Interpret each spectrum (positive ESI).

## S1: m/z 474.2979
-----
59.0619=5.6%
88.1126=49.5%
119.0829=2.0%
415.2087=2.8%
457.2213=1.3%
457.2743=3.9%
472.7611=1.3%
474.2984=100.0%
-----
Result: By mass alone: 88.1126 C5H14N+. Candidate ion formulas, none certain: C31H40NO3+ (47% of fragment height); C26H40N3O5+ (46% of fragment height). Retention 0.8 min.

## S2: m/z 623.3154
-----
271.2392=11.7% (C20H31+)
289.2505=6.8% (C20H33O+)
363.2884=100.0% (C23H39O3+)
379.0352=4.8%
511.1277=9.5%
563.2290=5.2%
567.1906=24.2%
587.3065=7.1%
605.3066=17.1% (C29H50O11P+ loss of H2O)
623.3176=30.8% (precursor)
-----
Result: Tentatively the lipid LPI 20:3 (C29H51O12P, [M+H]+). (p = 0.59). Retention 1.2 min.

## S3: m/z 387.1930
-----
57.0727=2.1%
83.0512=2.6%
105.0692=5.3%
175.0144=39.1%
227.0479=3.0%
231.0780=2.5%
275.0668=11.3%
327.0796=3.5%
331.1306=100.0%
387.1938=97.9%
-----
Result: Mass differences fit C4H8 to 331.1306. By mass alone: 105.0692 C8H9+. Candidate ion formulas, none certain: C24H28NaO3+ (76% of fragment height). Retention 0.8 min.

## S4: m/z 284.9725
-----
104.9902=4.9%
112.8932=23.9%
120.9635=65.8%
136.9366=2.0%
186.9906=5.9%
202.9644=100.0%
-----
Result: Reads as inorganic or metal-containing ion. (p = 0.80). Retention 0.4 min.

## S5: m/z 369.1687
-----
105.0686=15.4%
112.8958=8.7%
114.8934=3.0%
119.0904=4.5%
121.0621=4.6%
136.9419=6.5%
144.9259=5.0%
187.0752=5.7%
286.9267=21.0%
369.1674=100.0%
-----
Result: Tentative composition C20H26NaO5+. This scan alone may not settle the call. Retention 0.5 min.

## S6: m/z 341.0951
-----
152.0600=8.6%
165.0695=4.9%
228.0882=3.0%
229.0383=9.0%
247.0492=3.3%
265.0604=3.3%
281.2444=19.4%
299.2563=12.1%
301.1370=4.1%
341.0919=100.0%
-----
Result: C19H18O4P+; most likely C19H17O4P as [M+H]+. No structure assigned. Retention 1.0 min.

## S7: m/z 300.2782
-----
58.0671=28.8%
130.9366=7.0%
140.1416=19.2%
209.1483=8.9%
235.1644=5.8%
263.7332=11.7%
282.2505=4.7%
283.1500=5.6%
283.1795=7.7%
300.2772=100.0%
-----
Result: Unassigned. Retention 1.1 min.

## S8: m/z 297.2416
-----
149.0219=20.8%
150.0242=13.4%
153.1267=10.5% (C10H17O+ loss of C8H16O2)
183.1368=18.8% (C11H19O2+ loss of C7H14O)
233.2252=9.3% (C17H29+ loss of CH2O2 + H2O)
251.2357=8.0% (C17H31O+ loss of CH2O2)
256.9644=9.3%
279.2299=71.6% (C18H31O2+ loss of H2O)
280.1680=7.7%
297.2412=100.0% (precursor)
-----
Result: C18H33O3+; most likely C18H32O3 as [M+H]+. No structure assigned. (p = 0.84). Retention 0.9 min.

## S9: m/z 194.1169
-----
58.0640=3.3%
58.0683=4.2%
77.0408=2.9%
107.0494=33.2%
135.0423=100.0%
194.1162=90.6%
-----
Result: Tentative composition C11H16NO2+. This scan alone may not settle the call. Retention 0.9 min.

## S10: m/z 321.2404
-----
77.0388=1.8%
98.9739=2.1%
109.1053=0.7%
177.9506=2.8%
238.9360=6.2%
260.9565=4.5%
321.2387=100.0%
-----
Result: Ion formula C18H34NaO3+; adduct and structure open. This ion alone may not settle the call. Retention 1.0 min.

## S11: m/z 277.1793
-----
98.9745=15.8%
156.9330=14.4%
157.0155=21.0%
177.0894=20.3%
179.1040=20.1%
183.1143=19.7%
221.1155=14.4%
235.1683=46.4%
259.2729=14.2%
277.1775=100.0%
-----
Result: C17H25O3+; most likely C17H24O3 as [M+H]+. No structure assigned. Retention 1.1 min.

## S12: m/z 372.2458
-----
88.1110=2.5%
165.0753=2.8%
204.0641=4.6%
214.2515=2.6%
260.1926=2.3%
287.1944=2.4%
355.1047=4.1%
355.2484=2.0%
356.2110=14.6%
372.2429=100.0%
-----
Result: By mass alone: 88.1110 C5H14N+. Retention 0.7 min.

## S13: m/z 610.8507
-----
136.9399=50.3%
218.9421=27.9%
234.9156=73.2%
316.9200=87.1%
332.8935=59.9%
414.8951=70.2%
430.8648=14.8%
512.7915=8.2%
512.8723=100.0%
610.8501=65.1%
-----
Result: Reads as inorganic or metal-containing ion. (p = 0.80). Retention 0.5 min.

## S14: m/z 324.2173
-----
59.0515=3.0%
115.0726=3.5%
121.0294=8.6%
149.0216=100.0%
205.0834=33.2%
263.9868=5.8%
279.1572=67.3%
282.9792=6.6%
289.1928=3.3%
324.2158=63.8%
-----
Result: Ion formula C18H30NO4+; adduct and structure open. This scan alone may not settle the call. Retention 1.1 min.

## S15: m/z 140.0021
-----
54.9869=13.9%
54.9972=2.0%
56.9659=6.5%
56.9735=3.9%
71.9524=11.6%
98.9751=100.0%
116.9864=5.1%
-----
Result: Reads as inorganic or metal-containing ion. (p = 0.80). Retention 0.1 min.

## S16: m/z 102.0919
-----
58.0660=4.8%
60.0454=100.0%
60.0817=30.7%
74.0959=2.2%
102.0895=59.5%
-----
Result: Tentative composition C5H12NO+. Retention 0.2 min.

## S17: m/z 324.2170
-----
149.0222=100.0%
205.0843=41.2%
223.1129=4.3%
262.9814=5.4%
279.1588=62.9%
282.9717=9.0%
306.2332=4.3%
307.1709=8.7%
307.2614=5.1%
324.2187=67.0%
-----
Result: Mass differences fit C2H7N to 279.1588. Candidate ion formulas, none certain: C18H30NO4+ (39% of fragment height). Retention 0.2 min.

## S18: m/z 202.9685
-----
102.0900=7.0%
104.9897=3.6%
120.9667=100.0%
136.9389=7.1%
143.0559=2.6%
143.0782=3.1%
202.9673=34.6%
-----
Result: Likely salt cluster ion: C2H6O6PNa2+. (p = 0.97). Retention 0.5 min.

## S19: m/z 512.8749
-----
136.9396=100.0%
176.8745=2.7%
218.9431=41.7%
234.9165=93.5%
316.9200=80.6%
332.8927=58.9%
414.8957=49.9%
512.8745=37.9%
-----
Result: Reads as inorganic or metal-containing ion. (p = 0.80). Retention 0.5 min.

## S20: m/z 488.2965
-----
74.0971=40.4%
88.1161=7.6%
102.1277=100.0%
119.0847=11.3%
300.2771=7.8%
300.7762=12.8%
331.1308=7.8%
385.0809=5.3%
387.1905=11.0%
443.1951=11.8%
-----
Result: By mass alone: 119.0847 C9H11+, 102.1277 C6H16N+, 74.0971 C4H12N+. Retention 0.8 min.

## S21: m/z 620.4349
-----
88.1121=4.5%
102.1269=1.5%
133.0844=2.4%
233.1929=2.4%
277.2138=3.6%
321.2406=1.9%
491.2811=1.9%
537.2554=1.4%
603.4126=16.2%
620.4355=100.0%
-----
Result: Tentative composition C32H62NO10+. Retention 1.2 min.

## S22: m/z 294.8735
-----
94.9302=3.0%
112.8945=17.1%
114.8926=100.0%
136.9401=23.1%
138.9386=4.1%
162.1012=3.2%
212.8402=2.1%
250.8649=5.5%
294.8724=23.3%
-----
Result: Reads as inorganic or metal-containing ion. (p = 0.80). Retention 0.5 min.

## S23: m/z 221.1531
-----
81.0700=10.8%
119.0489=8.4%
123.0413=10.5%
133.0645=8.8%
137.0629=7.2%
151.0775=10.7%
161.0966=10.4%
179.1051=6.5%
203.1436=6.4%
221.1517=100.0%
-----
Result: Ion formula C14H21O2+; adduct and structure open. This scan alone may not settle the call. Retention 1.1 min.

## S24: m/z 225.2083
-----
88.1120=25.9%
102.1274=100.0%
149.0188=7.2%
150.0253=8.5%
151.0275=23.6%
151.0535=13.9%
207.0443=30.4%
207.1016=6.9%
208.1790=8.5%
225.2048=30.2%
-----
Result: By mass alone: 102.1274 C6H16N+, 88.1120 C5H14N+. Retention 0.4 min.

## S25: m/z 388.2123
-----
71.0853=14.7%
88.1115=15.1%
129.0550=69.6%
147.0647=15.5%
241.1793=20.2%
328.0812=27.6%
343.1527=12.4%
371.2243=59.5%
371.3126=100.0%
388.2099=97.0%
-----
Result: Mass differences fit C2H7N to 343.1527. By mass alone: 129.0550 C6H9O3+, 88.1115 C5H14N+, 71.0853 C5H11+. Retention 1.0 min.

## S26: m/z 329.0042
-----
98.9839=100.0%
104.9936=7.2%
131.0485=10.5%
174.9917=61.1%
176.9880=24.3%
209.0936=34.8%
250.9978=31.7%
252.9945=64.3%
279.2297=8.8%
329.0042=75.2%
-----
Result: Candidate ion formulas, none certain: C6H11N4O8P2+ (61% of fragment height). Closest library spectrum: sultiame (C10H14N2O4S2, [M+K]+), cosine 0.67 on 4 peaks; too weak to name it. Retention 0.9 min.

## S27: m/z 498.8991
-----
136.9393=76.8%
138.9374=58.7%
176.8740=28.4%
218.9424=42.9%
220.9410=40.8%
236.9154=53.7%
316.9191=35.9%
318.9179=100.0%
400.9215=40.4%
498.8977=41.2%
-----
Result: Reads as inorganic or metal-containing ion. (p = 0.80). Retention 0.5 min.

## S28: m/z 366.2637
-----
88.1125=100.0% (C5H14N+)
91.0539=3.1%
238.2505=5.9% (C16H32N+ loss of C5H4O4)
330.3158=14.8%
366.2660=7.3% (precursor)
-----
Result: Tentative composition C21H36NO4+. (p = 0.63). Retention 1.2 min.

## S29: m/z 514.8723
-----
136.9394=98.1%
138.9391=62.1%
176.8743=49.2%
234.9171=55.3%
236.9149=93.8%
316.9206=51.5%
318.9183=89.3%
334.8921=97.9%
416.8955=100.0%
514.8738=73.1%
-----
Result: Reads as inorganic or metal-containing ion. (p = 0.80). Retention 0.5 min.

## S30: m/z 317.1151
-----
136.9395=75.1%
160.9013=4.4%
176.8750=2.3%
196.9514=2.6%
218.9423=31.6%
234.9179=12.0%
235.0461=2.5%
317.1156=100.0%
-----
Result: Tentative composition C19H18NaO3+. This ion alone may not settle the call. Some main peaks are unassigned, so the spectrum may be mixed. Retention 0.5 min.

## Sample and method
Sample origin: Homo sapiens
Method: QTOF positive mode
Time: 24 h
Treatment: oleic acid
Genotype: GCKR P446L variant overexpression
Strain: Huh7 Lok cell line
Dose: 200 uM
Material: cells
Medium: delipidated serum DMEM
Project: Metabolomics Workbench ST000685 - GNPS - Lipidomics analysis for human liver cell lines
Tags: Metabolomics Workbench, ST000685, MS analysis
